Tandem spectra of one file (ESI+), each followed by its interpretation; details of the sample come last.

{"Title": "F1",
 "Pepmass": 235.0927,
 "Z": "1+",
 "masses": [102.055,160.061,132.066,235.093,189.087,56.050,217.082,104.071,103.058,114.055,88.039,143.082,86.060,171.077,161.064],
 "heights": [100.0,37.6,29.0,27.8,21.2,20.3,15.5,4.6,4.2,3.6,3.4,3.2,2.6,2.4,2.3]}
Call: [M+H]+ of C8H14N2O6, probably Ethylenediaminetriacetic acid, O=C(O)CNCCN(CC(=O)O)CC(=O)O. Estimated probability 0.71. Eluted at 1.7 min.
Candidates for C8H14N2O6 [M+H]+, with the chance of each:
Ethylenediaminetriacetic acid, O=C(O)CNCCN(CC(=O)O)CC(=O)O, p=0.71
none of these, p=0.29
Fragment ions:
56.050 C3H6N+
102.055 C4H8NO2+ from *CCNCC(=O)O
104.071 C4H10NO2+ from *CCNCC(=O)O
132.066 C5H10NO3+
160.061 C6H10NO4+ from *CCN(CC(=O)O)CC(=O)O
189.087 C7H13N2O4+ (loss of CH2O2)
217.082 C8H13N2O5+ (loss of H2O)
235.093 C8H15N2O6+ (precursor)

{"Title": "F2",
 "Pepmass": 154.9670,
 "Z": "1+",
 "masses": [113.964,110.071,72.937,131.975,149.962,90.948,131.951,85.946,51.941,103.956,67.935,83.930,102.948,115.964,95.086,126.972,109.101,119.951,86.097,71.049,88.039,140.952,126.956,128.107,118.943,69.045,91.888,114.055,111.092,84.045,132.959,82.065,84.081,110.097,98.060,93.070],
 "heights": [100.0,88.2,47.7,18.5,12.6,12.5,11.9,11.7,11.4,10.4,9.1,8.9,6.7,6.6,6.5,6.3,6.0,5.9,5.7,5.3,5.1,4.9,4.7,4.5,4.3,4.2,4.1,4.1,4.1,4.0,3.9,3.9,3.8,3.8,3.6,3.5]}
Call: Likely inorganic or metal-containing ion. Estimated probability 0.80. Eluted at 1.7 min.

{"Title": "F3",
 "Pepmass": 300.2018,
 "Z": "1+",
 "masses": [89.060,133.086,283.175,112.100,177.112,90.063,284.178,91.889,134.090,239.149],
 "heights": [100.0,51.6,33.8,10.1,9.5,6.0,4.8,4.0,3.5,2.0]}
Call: [M+NH4]+ of C12H26O7, probably Hexaethylene glycol, OCCOCCOCCOCCOCCOCCO. Estimated probability 0.70. Eluted at 1.8 min.
Candidates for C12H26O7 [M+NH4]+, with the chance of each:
Hexaethylene glycol, OCCOCCOCCOCCOCCOCCO, p=0.70
none of these, p=0.30
Fragment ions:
89.060 C4H9O2+ from *CCOCCO
133.086 C6H13O3+ from *CCOCCOCCO
283.175 C12H27O7+ (loss of NH3)

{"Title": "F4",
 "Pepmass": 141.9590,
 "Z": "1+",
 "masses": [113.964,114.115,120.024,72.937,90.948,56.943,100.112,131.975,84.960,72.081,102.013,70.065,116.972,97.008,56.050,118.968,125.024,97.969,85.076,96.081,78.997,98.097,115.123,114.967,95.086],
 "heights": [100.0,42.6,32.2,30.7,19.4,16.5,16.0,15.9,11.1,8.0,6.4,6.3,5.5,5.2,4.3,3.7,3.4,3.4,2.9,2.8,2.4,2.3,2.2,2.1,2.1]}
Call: Likely inorganic or metal-containing ion. Estimated probability 0.80. Eluted at 1.8 min.

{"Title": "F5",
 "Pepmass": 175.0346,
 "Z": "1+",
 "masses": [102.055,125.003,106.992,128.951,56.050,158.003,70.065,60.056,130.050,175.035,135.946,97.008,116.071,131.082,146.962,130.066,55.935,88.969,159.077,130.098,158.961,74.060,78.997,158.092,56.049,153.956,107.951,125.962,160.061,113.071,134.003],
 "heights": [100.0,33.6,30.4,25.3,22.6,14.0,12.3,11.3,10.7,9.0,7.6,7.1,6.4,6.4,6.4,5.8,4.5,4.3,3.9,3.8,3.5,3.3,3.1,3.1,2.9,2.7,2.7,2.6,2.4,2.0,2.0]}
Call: Likely inorganic or metal-containing ion. This scan alone may not settle the call. Estimated probability 0.78. Eluted at 1.8 min.

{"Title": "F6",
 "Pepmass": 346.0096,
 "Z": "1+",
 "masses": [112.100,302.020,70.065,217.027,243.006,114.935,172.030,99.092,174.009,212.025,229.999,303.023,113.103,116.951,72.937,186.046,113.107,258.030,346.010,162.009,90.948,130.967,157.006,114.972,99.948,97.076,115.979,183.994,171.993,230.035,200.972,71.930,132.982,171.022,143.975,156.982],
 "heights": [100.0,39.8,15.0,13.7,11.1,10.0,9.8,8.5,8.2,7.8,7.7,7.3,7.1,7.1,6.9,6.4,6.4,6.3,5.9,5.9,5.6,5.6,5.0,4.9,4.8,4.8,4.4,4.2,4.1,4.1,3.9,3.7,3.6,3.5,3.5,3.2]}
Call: Precursor loses CO2 to 302.020. Fragments with one fitting formula: 113.107 C6H13N2+, 99.092 C5H11N2+, 70.065 C4H8N+. Eluted at 1.8 min.

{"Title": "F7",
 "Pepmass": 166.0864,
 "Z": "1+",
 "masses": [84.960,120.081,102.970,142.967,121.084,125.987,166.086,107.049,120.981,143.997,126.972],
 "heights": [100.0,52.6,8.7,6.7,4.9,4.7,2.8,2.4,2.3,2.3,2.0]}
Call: Composition C9H12NO2+; not identified further. This scan alone may not settle the call. Some main peaks are unassigned, so the spectrum may be mixed. Eluted at 1.8 min.

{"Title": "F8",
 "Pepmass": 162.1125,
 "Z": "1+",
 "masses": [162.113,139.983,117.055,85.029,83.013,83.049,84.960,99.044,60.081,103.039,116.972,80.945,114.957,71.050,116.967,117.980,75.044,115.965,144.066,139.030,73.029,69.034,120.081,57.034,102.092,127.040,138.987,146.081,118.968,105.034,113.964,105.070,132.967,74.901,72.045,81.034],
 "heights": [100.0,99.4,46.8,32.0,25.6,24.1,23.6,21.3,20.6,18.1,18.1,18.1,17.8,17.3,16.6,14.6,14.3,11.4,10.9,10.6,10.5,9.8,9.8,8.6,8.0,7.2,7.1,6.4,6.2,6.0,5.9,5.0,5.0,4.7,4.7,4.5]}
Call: Composition C7H16NO3+; not identified further. Eluted at 1.9 min.

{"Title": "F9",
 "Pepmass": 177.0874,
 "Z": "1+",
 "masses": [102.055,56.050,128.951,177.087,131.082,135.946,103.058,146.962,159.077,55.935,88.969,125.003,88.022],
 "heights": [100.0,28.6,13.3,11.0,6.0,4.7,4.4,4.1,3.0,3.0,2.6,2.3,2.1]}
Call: Tentatively Ethylenediaminediacetic acid, O=C(O)CNCCNCC(=O)O (C6H12N2O4, [M+H]+). This scan alone may not settle the call. Estimated probability 0.65. Eluted at 1.9 min.
Candidates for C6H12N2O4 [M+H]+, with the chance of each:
Ethylenediaminediacetic acid, O=C(O)CNCCNCC(=O)O, p=0.65
2-amino-4-(2-aminoacetyl)oxybutanoic acid, NCC(=O)OCCC(N)C(=O)O, p=0.04
none of these, p=0.31
Fragment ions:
56.050 C3H6N+
102.055 C4H8NO2+ (loss of C2H5NO2)
131.082 C5H11N2O2+ (loss of CH2O2)
177.087 C6H13N2O4+ (precursor)

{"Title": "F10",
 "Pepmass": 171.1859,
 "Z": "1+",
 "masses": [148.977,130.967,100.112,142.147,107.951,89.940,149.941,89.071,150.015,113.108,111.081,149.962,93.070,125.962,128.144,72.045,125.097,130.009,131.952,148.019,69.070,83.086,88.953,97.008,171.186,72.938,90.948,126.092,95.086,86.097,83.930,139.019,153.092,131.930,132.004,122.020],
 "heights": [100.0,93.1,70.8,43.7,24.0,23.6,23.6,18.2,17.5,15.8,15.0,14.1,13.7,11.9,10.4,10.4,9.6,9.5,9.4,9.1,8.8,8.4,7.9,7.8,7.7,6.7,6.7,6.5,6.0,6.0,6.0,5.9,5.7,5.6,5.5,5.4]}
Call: Composition C10H23N2+; not identified further. This scan alone may not settle the call. Some main peaks are unassigned, so the spectrum may be mixed. Eluted at 1.9 min.

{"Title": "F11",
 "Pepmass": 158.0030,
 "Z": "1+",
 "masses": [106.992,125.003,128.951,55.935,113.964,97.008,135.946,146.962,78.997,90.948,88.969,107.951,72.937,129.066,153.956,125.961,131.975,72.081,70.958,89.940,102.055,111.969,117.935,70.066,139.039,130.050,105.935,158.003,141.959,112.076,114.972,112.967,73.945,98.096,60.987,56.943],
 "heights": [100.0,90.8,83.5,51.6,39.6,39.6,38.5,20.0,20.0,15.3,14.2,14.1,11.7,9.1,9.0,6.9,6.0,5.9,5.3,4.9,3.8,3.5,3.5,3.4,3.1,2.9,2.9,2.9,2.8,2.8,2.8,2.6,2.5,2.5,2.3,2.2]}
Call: Reads as iron adduct ion (FeC5H10O2+). This scan alone may not settle the call. Estimated probability 0.95. Eluted at 1.9 min.

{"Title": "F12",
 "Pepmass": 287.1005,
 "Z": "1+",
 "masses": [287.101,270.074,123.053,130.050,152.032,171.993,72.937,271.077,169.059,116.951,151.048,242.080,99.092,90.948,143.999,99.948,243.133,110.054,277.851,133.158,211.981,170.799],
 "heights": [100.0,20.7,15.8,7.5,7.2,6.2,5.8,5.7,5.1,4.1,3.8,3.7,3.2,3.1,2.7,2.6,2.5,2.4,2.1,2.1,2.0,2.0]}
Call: [M+Na]+ of C13H16N2O4, probably Phenylacetylglutamine, NC(=O)CCC(NC(=O)Cc1ccccc1)C(=O)O. Estimated probability 0.86. Eluted at 1.9 min.
Candidates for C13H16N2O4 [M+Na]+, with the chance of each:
Phenylacetylglutamine, NC(=O)CCC(NC(=O)Cc1ccccc1)C(=O)O, p=0.86
none of these, p=0.14
Fragment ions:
99.092 C5H11N2+
123.053 C4H8N2NaO+
130.050 C5H8NO3+ from *C(CCC(N)=O)C(=O)O
151.048 C5H8N2NaO2+
152.032 C5H7NNaO3+
169.059 C5H10N2NaO3+
242.080 C12H13NNaO3+ (loss of CH3NO)
270.074 C13H13NNaO4+ (loss of NH3)
287.101 C13H16N2NaO4+ (precursor)

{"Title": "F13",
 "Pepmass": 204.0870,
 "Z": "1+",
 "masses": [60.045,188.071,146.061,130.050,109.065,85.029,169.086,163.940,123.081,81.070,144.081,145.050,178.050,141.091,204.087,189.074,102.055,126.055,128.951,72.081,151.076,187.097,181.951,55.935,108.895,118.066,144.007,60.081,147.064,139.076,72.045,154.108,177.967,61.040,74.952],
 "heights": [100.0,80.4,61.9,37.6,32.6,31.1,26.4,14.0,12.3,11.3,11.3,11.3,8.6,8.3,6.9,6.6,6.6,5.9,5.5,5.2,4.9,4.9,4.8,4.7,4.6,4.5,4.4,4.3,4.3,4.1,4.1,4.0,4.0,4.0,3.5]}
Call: Composition C8H14NO5+; not identified further. This scan alone may not settle the call. Estimated probability 0.96. Eluted at 1.9 min.
Fragment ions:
60.045 C2H6NO+
60.081 C3H10N+
72.045 C3H6NO+
72.081 C4H10N+
81.070 C6H9+
85.029 C4H5O2+
102.055 C4H8NO2+
109.065 C7H9O+ (loss of CH5NO4)
126.055 C6H8NO2+ (loss of C2H6O3)
130.050 C5H8NO3+ (loss of C3H6O2)
145.050 C6H9O4+ (loss of C2H5NO)
204.087 C8H14NO5+ (precursor)

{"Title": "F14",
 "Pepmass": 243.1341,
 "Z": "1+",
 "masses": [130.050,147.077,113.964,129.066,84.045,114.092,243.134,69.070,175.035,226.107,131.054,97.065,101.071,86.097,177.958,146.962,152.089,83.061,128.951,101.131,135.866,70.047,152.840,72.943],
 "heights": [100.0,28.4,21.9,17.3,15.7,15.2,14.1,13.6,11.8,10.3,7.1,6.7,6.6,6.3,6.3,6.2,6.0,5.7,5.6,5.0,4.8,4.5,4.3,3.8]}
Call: Likely formula C11H18N2O4 ([M+H]+, ion C11H19N2O4+). Likely class: Carboxylic acids and derivatives. Estimated probability 0.72. Eluted at 1.9 min.
Fragment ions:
69.070 C5H9+
83.061 C4H7N2+
84.045 C4H6NO+
86.097 C5H12N+
97.065 C6H9O+
101.071 C4H9N2O+
114.092 C6H12NO+
129.066 C5H9N2O2+
130.050 C5H8NO3+
147.077 C5H11N2O3+ (loss of C6H8O)
226.107 C11H16NO4+ (loss of NH3)
243.134 C11H19N2O4+ (precursor)

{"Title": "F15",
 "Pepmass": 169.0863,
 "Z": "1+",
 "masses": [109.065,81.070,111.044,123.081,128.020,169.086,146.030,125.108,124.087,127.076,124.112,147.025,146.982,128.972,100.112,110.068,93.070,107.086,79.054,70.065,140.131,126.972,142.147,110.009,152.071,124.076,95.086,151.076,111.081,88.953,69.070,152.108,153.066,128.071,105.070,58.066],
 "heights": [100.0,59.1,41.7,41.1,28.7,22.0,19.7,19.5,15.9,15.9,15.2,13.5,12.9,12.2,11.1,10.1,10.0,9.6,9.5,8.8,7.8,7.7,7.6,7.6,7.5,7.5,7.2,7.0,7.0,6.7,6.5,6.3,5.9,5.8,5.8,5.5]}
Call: Likely formula C9H12O3 ([M+H]+, ion C9H13O3+). Estimated probability 0.86. Eluted at 1.9 min.
Fragment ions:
69.070 C5H9+
79.054 C6H7+ (loss of C3H6O3)
81.070 C6H9+ (loss of C3H4O3)
93.070 C7H9+ (loss of C2H4O3)
95.086 C7H11+ (loss of C2H2O3)
105.070 C8H9+ (loss of CH2O2 + H2O)
107.086 C8H11+ (loss of CH2O3)
109.065 C7H9O+ (loss of C2H4O2)
111.044 C6H7O2+ (loss of C3H6O)
111.081 C7H11O+ (loss of C2H2O2)
123.081 C8H11O+ (loss of CH2O2)
127.076 C7H11O2+ (loss of C2H2O)
151.076 C9H11O2+ (loss of H2O)
169.086 C9H13O3+ (precursor)

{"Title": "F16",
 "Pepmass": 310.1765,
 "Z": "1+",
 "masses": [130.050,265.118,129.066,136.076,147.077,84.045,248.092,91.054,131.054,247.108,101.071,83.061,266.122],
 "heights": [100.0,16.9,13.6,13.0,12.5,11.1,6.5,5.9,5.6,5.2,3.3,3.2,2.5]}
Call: Ion formula probably C15H24N3O4+. Estimated probability 0.89. Eluted at 1.9 min.
Fragment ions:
84.045 C4H6NO+
91.054 C7H7+
129.066 C5H9N2O2+
130.050 C5H8NO3+
136.076 C8H10NO+
147.077 C5H11N2O3+
247.108 C13H15N2O3+ (loss of C2H9NO)
265.118 C13H17N2O4+ (loss of C2H7N)

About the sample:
Source: Homo sapiens
Instrument: Q Exactive
Study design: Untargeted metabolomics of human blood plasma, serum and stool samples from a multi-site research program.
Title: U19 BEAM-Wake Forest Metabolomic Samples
